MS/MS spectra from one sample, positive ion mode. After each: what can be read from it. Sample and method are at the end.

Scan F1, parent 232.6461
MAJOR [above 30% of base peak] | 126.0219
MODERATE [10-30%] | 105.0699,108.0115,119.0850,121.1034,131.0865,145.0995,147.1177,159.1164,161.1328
Unassigned. RT = 4.4 min

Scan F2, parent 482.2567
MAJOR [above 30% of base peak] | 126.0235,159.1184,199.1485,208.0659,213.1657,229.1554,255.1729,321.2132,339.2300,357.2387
No confident match or formula. RT = 4.2 min

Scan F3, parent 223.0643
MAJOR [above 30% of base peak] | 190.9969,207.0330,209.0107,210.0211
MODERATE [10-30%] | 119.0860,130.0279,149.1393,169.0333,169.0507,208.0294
Likely metal adduct ion. RT = 4.7 min

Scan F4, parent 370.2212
MAJOR [above 30% of base peak] | 121.0648 [C8H9O+],352.2104 [C19H30NO5+ loss of H2O]
MODERATE [10-30%] | 135.0799 [C9H11O+],144.0647 [C6H10NO3+],149.0949,162.0770 [C6H12NO4+],232.1691 [C15H22NO+]
MINOR [below 10%] | 122.0687,191.1450,334.2002 [C19H28NO4+ loss of 2 H2O]
Likely formula C19H31NO6 ([M+H]+, ion C19H32NO6+). RT = 3.7 min

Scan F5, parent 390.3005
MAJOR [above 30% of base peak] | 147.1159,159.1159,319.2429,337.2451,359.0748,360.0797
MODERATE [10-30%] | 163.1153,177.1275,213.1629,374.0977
Tentative composition C24H40NO3+. Some main peaks are unassigned, so the spectrum may be mixed. RT = 4.6 min

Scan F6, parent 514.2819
MAJOR [above 30% of base peak] | 126.0221 [C2H8NO3S+],208.0661,213.1635 [C16H21+],255.1766 [C15H27OS+],335.2347,353.2464 [C24H33O2+],355.2612,460.2514 [C26H38NO4S+ loss of 3 H2O],462.2640,478.2620 [C26H40NO5S+ loss of 2 H2O]
Tentatively 7-oxo-taurodeoxycholate, CC(CCC(=O)NCCS(=O)(=O)O)C1CCC2C3C(=O)CC4CC(O)CCC4(C)C3CC(O)C12C (C26H43NO7S, [M+H]+). Likely class: Steroids and steroid derivatives. RT = 4.2 min.
Chance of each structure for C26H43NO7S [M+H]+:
7-oxo-taurodeoxycholate, CC(CCC(=O)NCCS(=O)(=O)O)C1CCC2C3C(=O)CC4CC(O)CCC4(C)C3CC(O)C12C 66%
not listed 34%

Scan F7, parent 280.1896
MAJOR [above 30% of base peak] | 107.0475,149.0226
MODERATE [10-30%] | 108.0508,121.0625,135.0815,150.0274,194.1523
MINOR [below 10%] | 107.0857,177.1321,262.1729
Composition C16H26NO3+; not identified further. A better scan would help confirm this. Some main peaks are unassigned, so the spectrum may be mixed. RT = 3.9 min

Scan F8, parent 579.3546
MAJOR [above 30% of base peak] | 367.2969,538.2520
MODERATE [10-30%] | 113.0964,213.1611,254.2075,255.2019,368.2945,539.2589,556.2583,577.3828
Low-mass fragments fit 113.0964 C7H13O+. RT = 4.6 min

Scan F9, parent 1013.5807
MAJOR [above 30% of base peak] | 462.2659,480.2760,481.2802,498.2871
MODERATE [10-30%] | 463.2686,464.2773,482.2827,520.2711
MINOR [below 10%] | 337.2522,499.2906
Tentative composition C52H89N2O13S2+. This ion alone may not settle the call. RT = 4.3 min

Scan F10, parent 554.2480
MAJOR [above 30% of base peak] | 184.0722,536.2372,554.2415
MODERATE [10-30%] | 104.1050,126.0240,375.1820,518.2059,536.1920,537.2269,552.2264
Precursor loses H2O to 536.2372. RT = 4.1 min

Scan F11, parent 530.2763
MAJOR [above 30% of base peak] | 126.0219 [C2H8NO3S+],213.1645 [C16H21+],273.1849 [C18H25O2+],333.2206 [C24H29O+],351.2305 [C24H31O2+],352.2337,476.2487 [C26H38NO5S+ loss of 3 H2O]
MODERATE [10-30%] | 222.0801 [C8H16NO4S+],309.2164,369.2467
Tentative composition C26H44NO8S+. Likely class: Steroids and steroid derivatives. RT = 3.8 min.
Chance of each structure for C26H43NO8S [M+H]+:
CC(C=CC(=O)NCCS(=O)(=O)O)C1CCC2C3C(O)C(O)C4CC(O)CCC4(C)C3CC(O)C12C 17%
not listed 83%

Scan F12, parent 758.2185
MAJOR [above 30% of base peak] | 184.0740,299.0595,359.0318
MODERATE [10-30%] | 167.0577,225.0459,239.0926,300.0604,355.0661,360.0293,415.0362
Likely siloxane background ion. RT = 4.0 min

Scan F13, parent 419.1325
MAJOR [above 30% of base peak] | 389.0858 [C19H17O9+ loss of C2H6]
MODERATE [10-30%] | 390.0886,404.1085 [C20H20O9+•],419.1304 [precursor]
MINOR [below 10%] | 361.0914,371.0745 [C19H15O8+ loss of C2H8O],372.0804,374.0622,391.0952,403.1036 [C20H19O9+ loss of CH4]
[M+H]+ of C21H22O9; a weak lead is 7-Hydroxy-3,3',4',5,6,8-hexamethoxyflavone, COc1ccc(-c2oc3c(OC)c(O)c(OC)c(OC)c3c(=O)c2OC)cc1OC or something close to it. Likely class: Flavonoids. RT = 4.7 min.
Chance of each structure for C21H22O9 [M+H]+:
COc1ccc(-c2oc3c(OC)c(OC)c(OC)c(O)c3c(=O)c2OC)cc1OC 30%
Natsudaidain, COc1ccc(-c2oc3c(OC)c(OC)c(OC)c(OC)c3c(=O)c2O)cc1OC 7%
7-Hydroxy-3,3',4',5,6,8-hexamethoxyflavone, COc1ccc(-c2oc3c(OC)c(O)c(OC)c(OC)c3c(=O)c2OC)cc1OC 5%
Gardenin A, COc1cc(-c2cc(=O)c3c(O)c(OC)c(OC)c(OC)c3o2)cc(OC)c1OC 3%
not listed 55%

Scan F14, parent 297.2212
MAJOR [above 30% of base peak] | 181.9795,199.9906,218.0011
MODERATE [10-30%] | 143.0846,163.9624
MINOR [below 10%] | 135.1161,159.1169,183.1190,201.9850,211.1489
Low-mass fragments fit 159.1169 C12H15+, 135.1161 C10H15+. RT = 4.2 min

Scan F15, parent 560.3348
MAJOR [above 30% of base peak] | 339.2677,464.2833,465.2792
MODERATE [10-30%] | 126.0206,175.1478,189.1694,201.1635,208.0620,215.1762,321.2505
No annotation. RT = 4.6 min

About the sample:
Source given for the study: animalia
Acquired on: maXis
Preparation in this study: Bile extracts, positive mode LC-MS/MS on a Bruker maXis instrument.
Material: bile
Method: positive mode LC-MS/MS, maXis
Project: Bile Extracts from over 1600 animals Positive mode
Tags: Bile Acids, Animals, Bile Salts
Repository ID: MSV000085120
